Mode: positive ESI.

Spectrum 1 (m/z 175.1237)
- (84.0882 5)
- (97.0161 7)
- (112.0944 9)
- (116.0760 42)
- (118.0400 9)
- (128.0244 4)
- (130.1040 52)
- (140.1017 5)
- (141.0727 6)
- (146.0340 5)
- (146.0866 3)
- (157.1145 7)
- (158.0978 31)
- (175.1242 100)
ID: Losses from the precursor: NH3 to 158.0978, H2O to 157.1145, CH3NO to 130.1040. RT = 0.2 min

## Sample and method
Instrument: impact
Method: aqueous extract, LC-MS positive
Run type: pooled QC
Dataset: Leishmania major ear infection Apr 2017
Keywords: cutaneous leishmaniasis, ear
